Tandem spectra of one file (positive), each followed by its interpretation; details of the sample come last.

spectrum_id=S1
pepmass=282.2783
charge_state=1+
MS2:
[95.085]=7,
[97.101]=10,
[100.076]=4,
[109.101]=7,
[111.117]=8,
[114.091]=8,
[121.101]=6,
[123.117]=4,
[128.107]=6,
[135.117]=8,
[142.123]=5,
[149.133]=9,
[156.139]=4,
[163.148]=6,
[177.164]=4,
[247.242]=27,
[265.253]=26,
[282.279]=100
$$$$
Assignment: Tentatively the lipid FA 18:1 amide (C18H35NO, [M+H]+). Observed at 1087 s.
Fragment ions: 95.085 = C7H11+; 97.101 = C7H13+; 100.076 = C5H10NO+; 109.101 = C8H13+; 111.117 = C8H15+; 114.091 = C6H12NO+; 121.101 = C9H13+; 123.117 = C9H15+; 128.107 = C7H14NO+; 135.117 = C10H15+; 142.123 = C8H16NO+; 149.133 = C11H17+; 156.139 = C9H18NO+; 247.242 = C18H31+; 265.253 = C18H33O+; 282.279 = precursor

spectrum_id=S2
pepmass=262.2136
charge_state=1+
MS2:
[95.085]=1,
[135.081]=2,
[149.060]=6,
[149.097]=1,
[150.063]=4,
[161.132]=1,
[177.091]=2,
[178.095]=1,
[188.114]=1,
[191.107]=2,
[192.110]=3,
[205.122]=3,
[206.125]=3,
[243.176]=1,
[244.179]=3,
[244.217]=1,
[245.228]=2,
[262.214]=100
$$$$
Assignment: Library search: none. No confident formula. By mass alone: 95.085 C7H11+. Observed at 1049 s.

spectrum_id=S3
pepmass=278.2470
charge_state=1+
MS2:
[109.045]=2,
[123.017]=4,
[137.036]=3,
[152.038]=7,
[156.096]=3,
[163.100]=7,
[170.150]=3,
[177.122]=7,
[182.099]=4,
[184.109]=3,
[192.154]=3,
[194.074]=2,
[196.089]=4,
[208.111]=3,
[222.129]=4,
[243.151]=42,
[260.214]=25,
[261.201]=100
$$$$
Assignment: Tentative composition C18H32NO+. Some main peaks are unassigned, so the spectrum may be mixed. Observed at 1075 s.

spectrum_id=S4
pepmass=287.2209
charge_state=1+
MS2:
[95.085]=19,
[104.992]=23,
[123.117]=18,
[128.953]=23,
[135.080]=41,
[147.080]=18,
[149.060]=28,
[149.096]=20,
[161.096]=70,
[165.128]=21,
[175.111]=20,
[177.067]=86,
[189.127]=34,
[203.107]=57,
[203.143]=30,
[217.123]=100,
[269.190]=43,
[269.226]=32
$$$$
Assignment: The ion is C16H31O4+. This scan alone may not settle the call. Observed at 1075 s.

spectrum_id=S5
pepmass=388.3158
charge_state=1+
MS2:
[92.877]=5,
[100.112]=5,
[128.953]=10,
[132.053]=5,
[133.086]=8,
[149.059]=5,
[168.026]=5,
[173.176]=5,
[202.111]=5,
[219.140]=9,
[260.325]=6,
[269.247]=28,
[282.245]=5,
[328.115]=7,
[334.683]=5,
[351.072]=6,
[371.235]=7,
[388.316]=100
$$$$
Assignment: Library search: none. No confident formula. By mass alone: 173.176 C8H21N4+, 100.112 C6H14N+. Observed at 1072 s.

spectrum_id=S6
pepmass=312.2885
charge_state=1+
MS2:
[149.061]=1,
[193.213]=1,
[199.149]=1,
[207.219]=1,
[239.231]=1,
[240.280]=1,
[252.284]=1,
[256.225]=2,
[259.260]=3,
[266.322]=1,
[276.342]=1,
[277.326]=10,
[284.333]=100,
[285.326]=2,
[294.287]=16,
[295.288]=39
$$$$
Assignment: Tentative composition C19H38NO2+. This scan alone may not settle the call. Some main peaks are unassigned, so the spectrum may be mixed. Observed at 1037 s.

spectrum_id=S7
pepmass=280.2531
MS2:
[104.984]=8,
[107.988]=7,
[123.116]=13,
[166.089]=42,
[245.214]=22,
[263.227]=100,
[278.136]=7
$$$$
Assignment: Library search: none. No confident formula. Mass differences fit NH3 to 263.227. Observed at 1094 s.

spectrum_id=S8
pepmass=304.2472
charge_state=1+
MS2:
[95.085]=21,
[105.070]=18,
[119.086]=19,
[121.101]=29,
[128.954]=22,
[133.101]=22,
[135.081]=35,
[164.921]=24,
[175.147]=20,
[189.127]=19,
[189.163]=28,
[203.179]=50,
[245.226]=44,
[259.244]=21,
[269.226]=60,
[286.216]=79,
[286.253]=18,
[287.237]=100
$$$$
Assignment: Tentative composition C16H34NO4+. This scan alone may not settle the call. Observed at 1077 s.

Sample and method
Organism: Homo sapiens
Mass spectrometer: LTQ Orbitrap Velos
Run details: material: Calu-3 2B4 cells; method: lipidomics, positive mode; time: 18 hours; treatment: MERS-CoV delta4b mutant infection
Study: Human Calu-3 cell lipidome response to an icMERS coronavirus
